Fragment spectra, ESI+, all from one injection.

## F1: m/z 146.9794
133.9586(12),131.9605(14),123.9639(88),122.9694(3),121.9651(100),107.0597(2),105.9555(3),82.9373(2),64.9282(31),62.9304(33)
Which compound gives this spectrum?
Likely inorganic or metal-containing ion. Confidence 0.80. Retention 787 s.

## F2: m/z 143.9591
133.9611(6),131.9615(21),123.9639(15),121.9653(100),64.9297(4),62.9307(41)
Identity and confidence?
Likely inorganic or metal-containing ion. Confidence 0.80. Retention 776 s.

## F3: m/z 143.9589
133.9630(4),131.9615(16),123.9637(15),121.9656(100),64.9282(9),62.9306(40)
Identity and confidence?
Likely inorganic or metal-containing ion. Confidence 0.80. Retention 755 s.

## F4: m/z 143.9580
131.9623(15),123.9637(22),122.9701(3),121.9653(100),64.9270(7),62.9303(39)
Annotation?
Likely inorganic or metal-containing ion. Confidence 0.80. Retention 774 s.

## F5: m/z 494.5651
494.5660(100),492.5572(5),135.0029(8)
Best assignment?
Tentative composition C34H72N+. This scan alone may not settle the call. Retention 776 s.

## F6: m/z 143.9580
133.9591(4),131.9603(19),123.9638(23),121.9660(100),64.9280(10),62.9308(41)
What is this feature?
Likely inorganic or metal-containing ion. Confidence 0.80. Retention 760 s.

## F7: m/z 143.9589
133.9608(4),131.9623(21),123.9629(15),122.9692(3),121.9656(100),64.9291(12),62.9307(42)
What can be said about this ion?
Likely inorganic or metal-containing ion. Confidence 0.80. Retention 741 s.

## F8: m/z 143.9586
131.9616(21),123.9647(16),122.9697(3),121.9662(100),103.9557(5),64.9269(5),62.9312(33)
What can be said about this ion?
Likely inorganic or metal-containing ion. Confidence 0.80. Retention 740 s.

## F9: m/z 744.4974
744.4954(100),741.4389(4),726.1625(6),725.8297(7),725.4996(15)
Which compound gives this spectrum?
Tentative composition C41H72NNaO7P+. This scan alone may not settle the call. Retention 766 s.

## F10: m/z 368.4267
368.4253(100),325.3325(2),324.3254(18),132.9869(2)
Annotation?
Tentative composition C25H54N+. This scan alone may not settle the call. Retention 781 s.

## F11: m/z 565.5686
565.5648(13) C36H73N2O2+ (precursor),327.3371(32) C20H43N2O+,311.3123(17),310.3113(100) C20H40NO+,309.3264(13) C20H41N2+,300.3088(10),299.3060(31) C18H39N2O+,283.2795(20),282.2797(93) C18H36NO+,281.2956(18) C18H37N2+
Annotation?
[M+H]+ of C36H72N2O2; a weak lead is N-[2-(hexadecanoylamino)ethyl]octadecanamide, CCCCCCCCCCCCCCCCCC(=O)NCCNC(=O)CCCCCCCCCCCCCCC or something close to it. Likely class: Fatty Acyls. Confidence 0.63. Retention 785 s.
Ranked candidates for C36H72N2O2 [M+H]+: N-[2-(hexadecanoylamino)ethyl]octadecanamide, CCCCCCCCCCCCCCCCCC(=O)NCCNC(=O)CCCCCCCCCCCCCCC, p=0.63 | none of these, p=0.37

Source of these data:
Source given for the study: food metagenome
MS platform: maXis
Run details: method: dilution 5x; material: herring 22
Dataset: GFOP - subsets - Qemistree
